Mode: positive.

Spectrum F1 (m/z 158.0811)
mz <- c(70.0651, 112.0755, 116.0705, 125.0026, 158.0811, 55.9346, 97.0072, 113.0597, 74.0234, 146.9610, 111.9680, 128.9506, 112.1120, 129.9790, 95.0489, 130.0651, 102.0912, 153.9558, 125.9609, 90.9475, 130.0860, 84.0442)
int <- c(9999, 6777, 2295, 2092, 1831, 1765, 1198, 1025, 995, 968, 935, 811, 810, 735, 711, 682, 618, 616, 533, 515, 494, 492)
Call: [M+H]+ of C7H11NO3, probably N-acetylproline, CC(=O)N1CCCC1C(=O)O. Class: Carboxylic acids and derivatives. (p = 0.82). tR 117 s.
Possible structures for C7H11NO3 [M+H]+ (probability): N-acetylproline, CC(=O)N1CCCC1C(=O)O, p=82%; not listed, p=18%
Fragment ions: 70.0651 = C4H8N+ pyrrolinium (proline/pyrrolidine immonium); 74.0234 = C2H4NO2+; 84.0442 = C4H6NO+; 95.0489 = C6H7O+; 102.0912 = C5H12NO+; 112.0755 = C6H10NO+; 113.0597 = C6H9O2+; 116.0705 = C5H10NO2+; 130.0860 = C6H12NO2+; 158.0811 = C7H12NO3+ precursor

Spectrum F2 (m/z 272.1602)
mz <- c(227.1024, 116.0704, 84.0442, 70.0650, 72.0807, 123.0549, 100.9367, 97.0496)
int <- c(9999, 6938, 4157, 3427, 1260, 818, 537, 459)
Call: Likely formula C12H21N3O4 ([M+H]+, ion C12H22N3O4+). This scan alone may not settle the call. (p = 0.86). tR 118 s.
Fragment ions: 70.0650 = C4H8N+; 72.0807 = C4H10N+; 84.0442 = C4H6NO+; 116.0704 = C5H10NO2+; 123.0549 = C6H7N2O+; 227.1024 = C10H15N2O4+

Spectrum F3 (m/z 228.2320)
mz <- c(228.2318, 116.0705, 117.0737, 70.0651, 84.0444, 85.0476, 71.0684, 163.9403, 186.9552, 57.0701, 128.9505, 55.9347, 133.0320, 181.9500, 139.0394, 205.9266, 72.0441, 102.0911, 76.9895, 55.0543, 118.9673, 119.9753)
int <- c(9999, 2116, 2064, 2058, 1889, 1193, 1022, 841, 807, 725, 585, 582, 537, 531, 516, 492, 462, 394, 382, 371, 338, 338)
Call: Ion formula probably C14H30NO+. tR 123 s.

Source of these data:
Species: Mus musculus
MS platform: Q Exactive
Study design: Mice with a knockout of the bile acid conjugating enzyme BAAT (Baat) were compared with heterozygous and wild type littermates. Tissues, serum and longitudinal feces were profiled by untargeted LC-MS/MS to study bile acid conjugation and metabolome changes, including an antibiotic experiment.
Run details: extract: 70% methanol; material: feces; genotype: Baat knockout
Data set: BAAT knockout mouse metabolome
Tags: Mouse, bile acid, BAAT
Repository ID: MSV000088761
